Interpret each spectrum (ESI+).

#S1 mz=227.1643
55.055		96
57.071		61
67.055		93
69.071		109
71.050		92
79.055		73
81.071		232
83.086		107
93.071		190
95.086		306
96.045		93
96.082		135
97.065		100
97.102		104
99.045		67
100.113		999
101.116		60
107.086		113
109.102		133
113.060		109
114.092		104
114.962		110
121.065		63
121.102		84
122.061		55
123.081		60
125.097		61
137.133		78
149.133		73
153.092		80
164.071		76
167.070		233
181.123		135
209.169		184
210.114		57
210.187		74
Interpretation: Precursor loses C2H6O to 181.123. Peaks explained: 95.086 C7H11+, 93.071 C7H9+, 81.071 C6H9+. C13H23O3+; most likely C13H22O3 as [M+H]+. No structure assigned. tR 801 s.

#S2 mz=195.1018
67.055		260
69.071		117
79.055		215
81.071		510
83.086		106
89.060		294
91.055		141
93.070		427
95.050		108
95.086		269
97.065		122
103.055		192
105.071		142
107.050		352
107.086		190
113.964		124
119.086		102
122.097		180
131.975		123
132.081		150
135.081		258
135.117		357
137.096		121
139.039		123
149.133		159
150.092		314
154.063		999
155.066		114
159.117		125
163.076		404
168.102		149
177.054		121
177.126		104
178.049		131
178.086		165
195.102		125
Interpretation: Precursor loses CH4O to 163.076, C4H8 to 139.039, C2H4O2 to 135.081. Assigned ions: 163.076 C10H11O2+, 93.070 C7H9+, 81.071 C6H9+. Likely Methoxyeugenol, C=CCc1cc(OC)c(O)c(OC)c1 or a close isomer (C11H14O3, [M+H]+). tR 803 s.
Ranked candidates for C11H14O3 [M+H]+: Methoxyeugenol, C=CCc1cc(OC)c(O)c(OC)c1: 18%; other: 82%

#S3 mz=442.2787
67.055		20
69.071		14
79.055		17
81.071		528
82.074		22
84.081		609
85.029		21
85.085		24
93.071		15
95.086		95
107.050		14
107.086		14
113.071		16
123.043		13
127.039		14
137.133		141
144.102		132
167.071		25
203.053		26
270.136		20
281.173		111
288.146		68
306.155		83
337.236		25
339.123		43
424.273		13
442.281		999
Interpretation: Fragments with one fitting formula: 144.102 C7H14NO2+, 137.133 C10H17+, 95.086 C7H11+, 84.081 C5H10N+, 81.071 C6H9+. Possible markers: 84.081 (lysine or pipecolate immonium). tR 797 s.

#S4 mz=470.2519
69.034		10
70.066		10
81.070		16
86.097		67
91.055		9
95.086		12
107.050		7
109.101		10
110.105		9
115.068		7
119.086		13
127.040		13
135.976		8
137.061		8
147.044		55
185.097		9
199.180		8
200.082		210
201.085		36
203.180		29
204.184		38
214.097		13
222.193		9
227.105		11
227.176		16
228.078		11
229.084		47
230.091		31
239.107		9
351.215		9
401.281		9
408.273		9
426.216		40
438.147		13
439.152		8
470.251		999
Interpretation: C22H41KNO7+; most likely C22H41NO7 as [M+K]+. No structure assigned. Class: Carboxylic acids and derivatives. Another ion of the same compound would help confirm this. tR 799 s.

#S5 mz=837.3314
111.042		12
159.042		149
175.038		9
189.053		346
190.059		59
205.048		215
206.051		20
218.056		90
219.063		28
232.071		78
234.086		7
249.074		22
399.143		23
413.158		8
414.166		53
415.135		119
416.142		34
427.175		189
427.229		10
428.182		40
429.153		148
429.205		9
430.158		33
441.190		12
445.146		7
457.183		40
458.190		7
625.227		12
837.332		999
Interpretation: C42H54NaO16+; most likely C42H54O16 as [M+Na]+. No structure assigned. A better scan would help confirm this. tR 797 s.

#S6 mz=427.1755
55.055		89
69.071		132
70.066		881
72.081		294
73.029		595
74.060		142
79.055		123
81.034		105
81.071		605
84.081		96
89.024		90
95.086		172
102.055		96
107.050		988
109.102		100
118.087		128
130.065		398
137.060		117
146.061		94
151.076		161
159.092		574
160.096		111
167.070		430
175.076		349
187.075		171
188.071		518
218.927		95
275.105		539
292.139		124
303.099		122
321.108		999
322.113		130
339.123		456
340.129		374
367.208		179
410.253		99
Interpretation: Fragments with one fitting formula: 159.092 C10H11N2+, 107.050 C7H7O+, 81.071 C6H9+, 73.029 C3H5O2+, 70.066 C4H8N+. Possible markers: 159.092 (tryptophan immonium), 70.066 (proline immonium). tR 797 s.

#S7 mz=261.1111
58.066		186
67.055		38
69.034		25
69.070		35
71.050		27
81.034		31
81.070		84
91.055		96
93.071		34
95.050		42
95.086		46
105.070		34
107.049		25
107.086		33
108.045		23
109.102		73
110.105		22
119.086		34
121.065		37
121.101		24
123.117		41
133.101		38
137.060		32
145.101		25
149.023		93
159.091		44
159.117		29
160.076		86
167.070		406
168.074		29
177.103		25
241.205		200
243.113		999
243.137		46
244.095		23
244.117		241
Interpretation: Fragments with one fitting formula: 109.102 C8H13+, 91.055 C7H7+, 81.070 C6H9+. tR 802 s.

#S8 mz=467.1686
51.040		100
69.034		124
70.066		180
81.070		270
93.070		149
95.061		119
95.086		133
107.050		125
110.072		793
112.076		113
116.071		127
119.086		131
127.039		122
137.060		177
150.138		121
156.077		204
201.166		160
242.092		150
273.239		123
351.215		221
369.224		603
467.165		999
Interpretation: Fragments with one fitting formula: 156.077 C6H10N3O2+, 110.072 C5H8N3+, 95.086 C7H11+, 93.070 C7H9+, 81.070 C6H9+. Possible markers: 110.072 (histidine immonium). tR 798 s.

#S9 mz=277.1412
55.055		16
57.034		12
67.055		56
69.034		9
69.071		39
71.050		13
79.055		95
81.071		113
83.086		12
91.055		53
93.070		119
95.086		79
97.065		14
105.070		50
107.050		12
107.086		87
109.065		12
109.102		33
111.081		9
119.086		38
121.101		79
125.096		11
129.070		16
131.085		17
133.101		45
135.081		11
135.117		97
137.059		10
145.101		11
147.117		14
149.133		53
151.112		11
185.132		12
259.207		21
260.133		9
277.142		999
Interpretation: Fragments: 135.117 C10H15+, 93.070 C7H9+, 81.071 C6H9+. C14H22NaO4+; most likely C14H22O4 as [M+Na]+. No structure assigned. tR 799 s.

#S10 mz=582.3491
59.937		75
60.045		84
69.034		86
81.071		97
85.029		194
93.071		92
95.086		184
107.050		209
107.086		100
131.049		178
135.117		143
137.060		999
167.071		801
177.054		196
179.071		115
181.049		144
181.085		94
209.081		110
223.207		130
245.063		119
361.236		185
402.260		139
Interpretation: C27H52NO12+; most likely C27H48O12 as [M+NH4]+. No structure assigned. A better scan would help confirm this. tR 802 s.

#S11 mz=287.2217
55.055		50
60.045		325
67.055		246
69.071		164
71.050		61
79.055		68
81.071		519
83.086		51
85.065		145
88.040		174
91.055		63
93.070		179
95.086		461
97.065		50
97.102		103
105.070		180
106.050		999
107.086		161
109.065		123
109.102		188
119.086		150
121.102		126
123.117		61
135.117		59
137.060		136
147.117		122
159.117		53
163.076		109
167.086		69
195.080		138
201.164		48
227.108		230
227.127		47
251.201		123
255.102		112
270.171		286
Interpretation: Precursor loses 2 H2O to 251.201. Fragment formulas: 109.102 C8H13+, 95.086 C7H11+, 81.071 C6H9+, 67.055 C5H7+. Ion formula probably C16H31O4+. tR 795 s.

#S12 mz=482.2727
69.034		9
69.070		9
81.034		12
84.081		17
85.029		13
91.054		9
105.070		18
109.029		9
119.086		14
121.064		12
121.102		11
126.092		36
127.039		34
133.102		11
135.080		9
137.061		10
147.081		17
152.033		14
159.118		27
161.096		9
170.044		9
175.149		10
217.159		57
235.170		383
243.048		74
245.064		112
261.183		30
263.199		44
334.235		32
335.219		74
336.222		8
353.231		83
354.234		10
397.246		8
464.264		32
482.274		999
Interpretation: Precursor loses C5H7NO3 to 353.231. C23H41NNaO8+; most likely C23H41NO8 as [M+Na]+. No structure assigned. Class: Carboxylic acids and derivatives. Another ion of the same compound would help confirm this. tR 795 s.

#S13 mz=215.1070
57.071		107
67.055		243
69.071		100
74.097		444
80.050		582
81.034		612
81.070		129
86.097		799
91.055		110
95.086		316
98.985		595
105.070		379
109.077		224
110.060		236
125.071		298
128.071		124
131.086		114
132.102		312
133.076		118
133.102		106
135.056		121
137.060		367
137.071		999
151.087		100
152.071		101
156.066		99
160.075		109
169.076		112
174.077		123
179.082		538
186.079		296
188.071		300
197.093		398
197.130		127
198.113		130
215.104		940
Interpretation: Precursor loses C6H6 to 137.060. Fragments with one fitting formula: 105.070 C8H9+, 86.097 C5H12N+, 81.034 C5H5O+, 80.050 C5H6N+, 74.097 C4H12N+. Possible markers: 86.097 (leucine or isoleucine immonium). tR 798 s.

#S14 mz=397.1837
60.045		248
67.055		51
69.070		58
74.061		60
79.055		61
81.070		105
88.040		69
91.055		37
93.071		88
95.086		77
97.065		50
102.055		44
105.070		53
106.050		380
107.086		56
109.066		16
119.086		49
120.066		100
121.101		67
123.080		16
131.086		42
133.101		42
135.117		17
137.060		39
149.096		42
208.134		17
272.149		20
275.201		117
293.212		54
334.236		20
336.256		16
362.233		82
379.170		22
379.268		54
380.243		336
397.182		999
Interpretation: Fragments with one fitting formula: 120.066 C4H10NO3+, 106.050 C3H8NO3+, 95.086 C7H11+, 93.071 C7H9+, 81.070 C6H9+. tR 799 s.

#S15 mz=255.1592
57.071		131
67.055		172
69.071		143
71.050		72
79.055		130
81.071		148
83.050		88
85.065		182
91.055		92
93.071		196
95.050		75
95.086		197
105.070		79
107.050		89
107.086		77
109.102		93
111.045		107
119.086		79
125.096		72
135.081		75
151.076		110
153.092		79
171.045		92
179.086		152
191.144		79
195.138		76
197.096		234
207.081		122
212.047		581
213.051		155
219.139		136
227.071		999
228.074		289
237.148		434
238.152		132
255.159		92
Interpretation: Precursor loses H2O to 237.148, 2 H2O to 219.139. Assigned ions: 95.086 C7H11+, 93.071 C7H9+, 85.065 C5H9O+, 81.071 C6H9+, 69.071 C5H9+, 67.055 C5H7+. C14H23O4+; most likely C14H22O4 as [M+H]+. No structure assigned. tR 800 s.

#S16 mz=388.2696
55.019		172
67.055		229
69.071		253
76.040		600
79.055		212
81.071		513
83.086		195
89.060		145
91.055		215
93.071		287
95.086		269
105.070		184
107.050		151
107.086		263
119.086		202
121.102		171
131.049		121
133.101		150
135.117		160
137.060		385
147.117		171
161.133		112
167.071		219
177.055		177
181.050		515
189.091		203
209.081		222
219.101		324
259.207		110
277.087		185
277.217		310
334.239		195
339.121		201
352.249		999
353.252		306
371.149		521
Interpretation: Precursor loses 2 H2O to 352.249, 3 H2O to 334.239. Assigned ions: 352.249 C20H34NO4+, 181.050 C9H9O4+, 76.040 C2H6NO2+. C20H38NO6+; most likely C20H37NO6 as [M+H]+. No structure assigned. tR 799 s.

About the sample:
Sample origin: Cyrtopodium glutiniferum
Acquired on: Q Exactive Plus
Preparation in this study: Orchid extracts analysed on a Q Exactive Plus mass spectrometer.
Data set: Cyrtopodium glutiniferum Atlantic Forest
